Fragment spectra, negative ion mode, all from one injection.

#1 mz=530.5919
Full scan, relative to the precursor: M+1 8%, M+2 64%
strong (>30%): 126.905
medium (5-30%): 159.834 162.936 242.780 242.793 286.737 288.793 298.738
Reads as inorganic or metal-containing ion. Retention 6.0 min.

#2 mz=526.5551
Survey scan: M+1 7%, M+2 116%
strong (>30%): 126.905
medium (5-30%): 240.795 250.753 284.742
Reads as inorganic or metal-containing ion. Retention 6.0 min.

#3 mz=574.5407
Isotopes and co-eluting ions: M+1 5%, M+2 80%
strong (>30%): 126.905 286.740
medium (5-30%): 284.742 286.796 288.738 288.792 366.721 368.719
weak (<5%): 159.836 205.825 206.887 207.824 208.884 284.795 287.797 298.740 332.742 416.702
Reads as inorganic or metal-containing ion. Retention 6.0 min.

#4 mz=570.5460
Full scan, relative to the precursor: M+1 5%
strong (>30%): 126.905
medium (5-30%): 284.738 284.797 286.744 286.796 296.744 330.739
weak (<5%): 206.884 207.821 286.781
Reads as inorganic or metal-containing ion. Retention 6.0 min.

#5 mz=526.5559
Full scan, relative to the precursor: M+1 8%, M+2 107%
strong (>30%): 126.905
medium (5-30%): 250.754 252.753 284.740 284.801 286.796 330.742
Reads as inorganic or metal-containing ion. Retention 6.0 min.

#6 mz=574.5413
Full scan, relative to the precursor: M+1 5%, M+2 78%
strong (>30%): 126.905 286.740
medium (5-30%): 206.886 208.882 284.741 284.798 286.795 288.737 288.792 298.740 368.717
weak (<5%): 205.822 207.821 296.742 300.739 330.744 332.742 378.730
Reads as inorganic or metal-containing ion. Retention 6.0 min.

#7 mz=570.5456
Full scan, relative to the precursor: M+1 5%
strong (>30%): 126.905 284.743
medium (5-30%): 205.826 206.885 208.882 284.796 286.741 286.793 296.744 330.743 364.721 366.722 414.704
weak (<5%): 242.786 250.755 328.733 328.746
Reads as inorganic or metal-containing ion. Retention 6.0 min.

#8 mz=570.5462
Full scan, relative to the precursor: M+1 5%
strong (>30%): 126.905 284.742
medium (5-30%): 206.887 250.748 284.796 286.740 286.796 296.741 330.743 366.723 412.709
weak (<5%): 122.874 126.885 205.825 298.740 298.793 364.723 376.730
Reads as inorganic or metal-containing ion. Retention 6.1 min.

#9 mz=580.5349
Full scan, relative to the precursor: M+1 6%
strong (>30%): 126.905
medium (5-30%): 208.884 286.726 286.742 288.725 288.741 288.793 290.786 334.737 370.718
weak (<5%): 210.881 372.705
Reads as inorganic or metal-containing ion. Retention 6.1 min.

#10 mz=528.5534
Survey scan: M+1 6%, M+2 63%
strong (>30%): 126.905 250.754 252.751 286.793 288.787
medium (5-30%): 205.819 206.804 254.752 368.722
Reads as inorganic or metal-containing ion. Retention 6.1 min.

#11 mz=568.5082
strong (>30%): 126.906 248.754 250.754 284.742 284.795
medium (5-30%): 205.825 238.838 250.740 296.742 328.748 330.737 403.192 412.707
Reads as inorganic or metal-containing ion. This scan alone may not settle the call. Retention 6.1 min.

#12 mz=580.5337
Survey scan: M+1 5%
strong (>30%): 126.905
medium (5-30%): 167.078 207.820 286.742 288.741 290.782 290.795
Reads as inorganic or metal-containing ion. Retention 6.1 min.

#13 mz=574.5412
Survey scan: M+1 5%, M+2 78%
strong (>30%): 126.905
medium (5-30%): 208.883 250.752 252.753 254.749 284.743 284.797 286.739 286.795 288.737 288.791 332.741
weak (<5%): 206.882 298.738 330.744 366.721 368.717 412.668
Reads as inorganic or metal-containing ion. Retention 6.1 min.

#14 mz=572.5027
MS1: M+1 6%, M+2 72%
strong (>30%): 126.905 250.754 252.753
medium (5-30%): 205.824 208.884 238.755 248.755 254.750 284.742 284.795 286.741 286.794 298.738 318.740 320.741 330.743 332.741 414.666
Reads as inorganic or metal-containing ion. This scan alone may not settle the call. Retention 6.1 min.

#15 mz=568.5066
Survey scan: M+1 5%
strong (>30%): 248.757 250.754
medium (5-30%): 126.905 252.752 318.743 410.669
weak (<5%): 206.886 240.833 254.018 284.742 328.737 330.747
Reads as inorganic or metal-containing ion. Retention 6.1 min.

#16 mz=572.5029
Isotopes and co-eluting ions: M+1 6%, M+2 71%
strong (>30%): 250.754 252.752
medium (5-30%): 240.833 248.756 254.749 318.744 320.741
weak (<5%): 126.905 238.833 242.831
Reads as inorganic or metal-containing ion. Retention 6.2 min.

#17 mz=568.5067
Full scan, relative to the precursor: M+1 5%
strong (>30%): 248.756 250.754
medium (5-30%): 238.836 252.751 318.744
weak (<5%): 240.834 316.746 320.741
Reads as inorganic or metal-containing ion. Retention 6.2 min.

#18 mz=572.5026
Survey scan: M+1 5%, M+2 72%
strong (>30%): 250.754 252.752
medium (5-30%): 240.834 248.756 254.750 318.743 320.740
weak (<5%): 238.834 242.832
Reads as inorganic or metal-containing ion. Retention 6.2 min.

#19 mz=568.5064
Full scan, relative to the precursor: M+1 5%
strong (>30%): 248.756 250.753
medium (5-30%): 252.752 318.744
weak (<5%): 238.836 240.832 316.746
Reads as inorganic or metal-containing ion. Retention 6.2 min.

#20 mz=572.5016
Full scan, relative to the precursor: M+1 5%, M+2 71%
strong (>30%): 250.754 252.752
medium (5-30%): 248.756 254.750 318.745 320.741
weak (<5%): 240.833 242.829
Reads as inorganic or metal-containing ion. Retention 6.3 min.

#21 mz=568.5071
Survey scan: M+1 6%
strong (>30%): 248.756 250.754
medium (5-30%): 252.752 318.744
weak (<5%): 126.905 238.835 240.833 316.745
Reads as inorganic or metal-containing ion. Retention 6.3 min.

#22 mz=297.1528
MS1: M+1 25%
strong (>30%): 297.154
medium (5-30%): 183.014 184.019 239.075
Ion formula C16H25O3S-; adduct and structure open. This scan alone may not settle the call. Retention 6.6 min.

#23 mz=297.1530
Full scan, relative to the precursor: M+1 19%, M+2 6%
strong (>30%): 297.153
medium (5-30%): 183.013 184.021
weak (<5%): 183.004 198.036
[M-H]- of C16H26O3S; a weak lead is C10-LAS, CCCCCCC(CCC)c1ccc(S(=O)(=O)O)cc1 or something close to it. This scan alone may not settle the call. Retention 6.7 min.
Fragment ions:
183.013 C8H7O3S- (loss of C8H18)
198.036 C9H10O3S-•
297.153 C16H25O3S- precursor

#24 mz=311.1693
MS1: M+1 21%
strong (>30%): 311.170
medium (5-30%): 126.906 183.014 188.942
Ion formula C17H27O3S-; adduct and structure open. This scan alone may not settle the call. Retention 6.7 min.

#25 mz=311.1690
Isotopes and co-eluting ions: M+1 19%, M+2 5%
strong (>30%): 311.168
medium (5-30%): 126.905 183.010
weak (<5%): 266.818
Tentative composition C17H27O3S-. This scan alone may not settle the call. Retention 6.8 min.

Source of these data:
Organism: Asparagopsis taxiformis
Instrument: Bruker timsTOF
Preparation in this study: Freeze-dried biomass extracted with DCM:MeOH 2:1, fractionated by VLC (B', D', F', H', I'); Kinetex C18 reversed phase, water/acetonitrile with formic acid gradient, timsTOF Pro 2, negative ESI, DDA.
Time: Winter
Sampling year: 2021
Material: gametophyte thalli
Extract: crude extract
This injection: site: Bat galim
Project: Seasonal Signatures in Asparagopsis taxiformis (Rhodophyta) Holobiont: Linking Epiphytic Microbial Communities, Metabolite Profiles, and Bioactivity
